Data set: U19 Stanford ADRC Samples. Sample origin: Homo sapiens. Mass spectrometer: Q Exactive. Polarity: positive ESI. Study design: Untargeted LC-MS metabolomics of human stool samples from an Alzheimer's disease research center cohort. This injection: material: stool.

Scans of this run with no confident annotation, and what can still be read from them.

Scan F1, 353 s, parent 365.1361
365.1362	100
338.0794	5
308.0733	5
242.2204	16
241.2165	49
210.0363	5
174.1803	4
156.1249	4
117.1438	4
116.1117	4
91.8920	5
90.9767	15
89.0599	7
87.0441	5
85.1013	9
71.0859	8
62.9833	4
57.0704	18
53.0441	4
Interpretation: Best ion formula, uncertain: C20H22NaO5+. A better scan would help confirm this.

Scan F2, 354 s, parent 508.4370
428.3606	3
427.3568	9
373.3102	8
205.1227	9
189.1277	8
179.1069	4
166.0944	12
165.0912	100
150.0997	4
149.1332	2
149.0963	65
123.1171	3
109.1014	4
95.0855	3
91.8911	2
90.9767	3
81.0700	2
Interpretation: Best ion formula, uncertain: C31H58NO4+. A better scan would help confirm this.
Peaks: m/z 149.0963 C10H13O+ | m/z 165.0912 C10H13O2+ | m/z 189.1277 C13H17O+ | m/z 205.1227 C13H17O2+ | m/z 427.3568 C29H47O2+ (loss of C2H11NO2)

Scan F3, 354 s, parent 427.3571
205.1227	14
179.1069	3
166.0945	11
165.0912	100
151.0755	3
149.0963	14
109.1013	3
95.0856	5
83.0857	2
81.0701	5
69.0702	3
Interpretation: Likely formula C29H46O2 ([M+H]+, ion C29H47O2+). Likely class: Prenol lipids.
Ranked candidates for C29H46O2 [M+H]+: CC(C)=CCCC(C)=CCCC(C)CCCC1(C)CCc2c(C)c(O)c(C)c(C)c2O1: 46% | CC(C)=CCCC(C)=CCCC(C)=CCCC(C)CCc1c(C)c(O)c(C)c(C)c1O: 6% | none of these: 48%
Peaks: m/z 81.0701 C6H9+ | m/z 95.0856 C7H11+ | m/z 149.0963 C10H13O+ | m/z 165.0912 C10H13O2+ | m/z 205.1227 C13H17O2+

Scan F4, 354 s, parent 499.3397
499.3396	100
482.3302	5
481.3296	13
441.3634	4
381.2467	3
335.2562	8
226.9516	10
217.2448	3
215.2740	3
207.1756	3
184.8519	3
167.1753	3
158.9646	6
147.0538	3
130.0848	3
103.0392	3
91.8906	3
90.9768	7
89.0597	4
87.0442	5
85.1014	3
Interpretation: Best ion formula, uncertain: C29H48NaO5+.

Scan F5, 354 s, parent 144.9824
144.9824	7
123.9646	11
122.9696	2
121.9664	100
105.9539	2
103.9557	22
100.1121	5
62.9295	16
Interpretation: Likely inorganic or metal-containing ion.

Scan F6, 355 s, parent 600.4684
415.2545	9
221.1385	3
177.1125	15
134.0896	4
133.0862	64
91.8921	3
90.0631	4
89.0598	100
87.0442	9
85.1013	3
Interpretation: Likely Polidocanol, CCCCCCCCCCCCOCCOCCOCCOCCOCCOCCOCCOCCOCCO or a close isomer (C30H62O10, [M+NH4]+). Likely class: Organooxygen compounds.
Ranked candidates for C30H62O10 [M+NH4]+: Polidocanol, CCCCCCCCCCCCOCCOCCOCCOCCOCCOCCOCCOCCOCCO: 86% | none of these: 14%
Peaks: m/z 87.0442 C4H7O2+ | m/z 89.0598 C4H9O2+ | m/z 133.0862 C6H13O3+ | m/z 177.1125 C8H17O4+ | m/z 415.2545 C18H39O10+ (loss of C12H27N)

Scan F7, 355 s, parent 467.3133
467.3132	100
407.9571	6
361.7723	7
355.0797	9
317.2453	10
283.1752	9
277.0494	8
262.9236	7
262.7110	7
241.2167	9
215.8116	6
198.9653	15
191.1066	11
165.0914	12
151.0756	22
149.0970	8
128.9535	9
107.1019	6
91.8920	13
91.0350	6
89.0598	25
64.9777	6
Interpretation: Best ion formula, uncertain: C28H44NaO4+. A better scan would help confirm this.

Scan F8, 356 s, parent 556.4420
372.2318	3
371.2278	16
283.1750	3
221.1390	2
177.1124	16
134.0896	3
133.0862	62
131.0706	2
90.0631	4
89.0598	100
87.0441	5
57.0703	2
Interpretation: Likely Octaethylene glycol monododecyl ether, CCCCCCCCCCCCOCCOCCOCCOCCOCCOCCOCCOCCO or a close isomer (C28H58O9, [M+NH4]+). Likely class: Organooxygen compounds.
Ranked candidates for C28H58O9 [M+NH4]+: Octaethylene glycol monododecyl ether, CCCCCCCCCCCCOCCOCCOCCOCCOCCOCCOCCOCCO: 74% | none of these: 26%
Peaks: m/z 87.0441 C4H7O2+ | m/z 89.0598 C4H9O2+ | m/z 133.0862 C6H13O3+ | m/z 177.1124 C8H17O4+ | m/z 371.2278 C16H35O9+ (loss of C12H27N)

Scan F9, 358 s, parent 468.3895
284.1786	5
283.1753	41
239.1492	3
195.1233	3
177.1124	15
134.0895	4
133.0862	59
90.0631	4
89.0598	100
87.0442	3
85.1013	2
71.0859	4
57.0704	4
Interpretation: Likely formula C24H50O7 ([M+NH4]+, ion C24H54NO7+). Likely class: Organooxygen compounds.
Ranked candidates for C24H50O7 [M+NH4]+: Hexaethylene glycol monododecyl ether, CCCCCCCCCCCCOCCOCCOCCOCCOCCOCCO: 38% | CCCCCCCCCCC(C)OCCOCCOCCOCCOCCOCCO (in silico): 5% | none of these: 57%
Peaks: m/z 57.0704 C4H9+ | m/z 283.1753 C12H27O7+ (loss of C12H27N)

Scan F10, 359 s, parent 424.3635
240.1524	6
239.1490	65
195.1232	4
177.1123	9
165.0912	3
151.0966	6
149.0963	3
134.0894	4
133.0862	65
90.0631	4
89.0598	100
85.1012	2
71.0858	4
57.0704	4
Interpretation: Likely Laureth-5, CCCCCCCCCCCCOCCOCCOCCOCCOCCO or a close isomer (C22H46O6, [M+NH4]+). Likely class: Organooxygen compounds.
Ranked candidates for C22H46O6 [M+NH4]+: Laureth-5, CCCCCCCCCCCCOCCOCCOCCOCCOCCO: 49% | CCCCCCCCCCC(C)OCCOCCOCCOCCOCCO: 17% | CCCCCCCCCC(CC)OCCOCCOCCOCCOCCO: 9% | CCCCCCCC(CCCC)OCCOCCOCCOCCOCCO: 4% | none of these: 21%
Peaks: m/z 57.0704 C4H9+ | m/z 71.0858 C5H11+ | m/z 151.0966 C6H15O4+ | m/z 195.1232 C8H19O5+ | m/z 239.1490 C10H23O6+ (loss of C12H27N)

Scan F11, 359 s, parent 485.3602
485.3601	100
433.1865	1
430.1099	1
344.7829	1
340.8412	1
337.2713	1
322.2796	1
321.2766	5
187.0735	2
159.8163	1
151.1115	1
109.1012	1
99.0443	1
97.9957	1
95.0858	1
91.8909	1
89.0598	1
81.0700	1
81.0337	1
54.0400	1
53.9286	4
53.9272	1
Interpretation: Ion formula C29H50NaO4+; adduct and structure open. This ion alone may not settle the call.

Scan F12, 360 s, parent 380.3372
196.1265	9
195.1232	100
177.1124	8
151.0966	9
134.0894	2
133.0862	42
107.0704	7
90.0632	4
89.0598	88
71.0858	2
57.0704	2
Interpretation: [M+NH4]+ of C20H42O5; a weak lead is 3,6,9,12-Tetraoxatetracosan-1-ol, CCCCCCCCCCCCOCCOCCOCCOCCO or something close to it. Likely class: Organooxygen compounds.
Ranked candidates for C20H42O5 [M+NH4]+: 3,6,9,12-Tetraoxatetracosan-1-ol, CCCCCCCCCCCCOCCOCCOCCOCCO: 69% | 2-[2-[2-(2-dodecan-2-yloxyethoxy)ethoxy]ethoxy]ethanol, CCCCCCCCCCC(C)OCCOCCOCCOCCO: 9% | 2-[2-[2-(2-dodecan-3-yloxyethoxy)ethoxy]ethoxy]ethanol, CCCCCCCCCC(CC)OCCOCCOCCOCCO: 6% | none of these: 16%
Peaks: m/z 107.0704 C4H11O3+ | m/z 151.0966 C6H15O4+ | m/z 195.1232 C8H19O5+ (loss of C12H27N)

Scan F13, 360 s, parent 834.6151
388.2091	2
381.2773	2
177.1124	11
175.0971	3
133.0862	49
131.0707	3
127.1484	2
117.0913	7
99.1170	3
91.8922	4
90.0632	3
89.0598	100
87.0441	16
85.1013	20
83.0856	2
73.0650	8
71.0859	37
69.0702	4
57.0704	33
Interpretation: Likely formula C41H84O15 ([M+NH4]+, ion C41H88NO15+). Likely class: Organooxygen compounds.
Ranked candidates for C41H84O15 [M+NH4]+: CCCCCCCCCCCCCOCCOCCOCCOCCOCCOCCOCCOCCOCCOCCOCCOCCOCCOCCO: 28% | CC(C)CCCCCCCCCCOCCOCCOCCOCCOCCOCCOCCOCCOCCOCCOCCOCCOCCOCCO: 6% | none of these: 66%
Peaks: m/z 57.0704 C4H9+ | m/z 69.0702 C5H9+ | m/z 71.0859 C5H11+ | m/z 73.0650 C4H9O+ | m/z 85.1013 C6H13+ | m/z 87.0441 C4H7O2+ | m/z 89.0598 C4H9O2+ | m/z 117.0913 C6H13O2+ | m/z 133.0862 C6H13O3+ | m/z 177.1124 C8H17O4+

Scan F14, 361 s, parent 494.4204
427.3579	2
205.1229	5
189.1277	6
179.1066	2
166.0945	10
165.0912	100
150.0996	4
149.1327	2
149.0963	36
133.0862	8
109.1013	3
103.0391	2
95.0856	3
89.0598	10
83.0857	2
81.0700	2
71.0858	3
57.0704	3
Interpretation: Likely formula C30H52O4 ([M+NH4]+, ion C30H56NO4+). Likely class: Prenol lipids. A better scan would help confirm this.
Peaks: m/z 149.0963 C10H13O+ | m/z 165.0912 C10H13O2+ | m/z 189.1277 C13H17O+ | m/z 205.1229 C13H17O2+

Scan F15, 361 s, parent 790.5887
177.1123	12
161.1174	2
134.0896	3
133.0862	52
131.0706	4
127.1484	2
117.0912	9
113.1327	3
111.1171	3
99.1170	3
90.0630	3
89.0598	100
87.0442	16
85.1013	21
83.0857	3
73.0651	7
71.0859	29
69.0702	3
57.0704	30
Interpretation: Likely formula C39H80O14 ([M+NH4]+, ion C39H84NO14+). Likely class: Organooxygen compounds.
Ranked candidates for C39H80O14 [M+NH4]+: CCCCCCCCCCCCCOCCOCCOCCOCCOCCOCCOCCOCCOCCOCCOCCOCCOCCO: 26% | CC(C)CCCCCCCCCCOCCOCCOCCOCCOCCOCCOCCOCCOCCOCCOCCOCCOCCO: 5% | none of these: 69%
Peaks: m/z 57.0704 C4H9+ | m/z 71.0859 C5H11+ | m/z 73.0651 C4H9O+ | m/z 85.1013 C6H13+ | m/z 87.0442 C4H7O2+ | m/z 89.0598 C4H9O2+ | m/z 117.0912 C6H13O2+ | m/z 131.0706 C6H11O3+ | m/z 133.0862 C6H13O3+ | m/z 177.1123 C8H17O4+
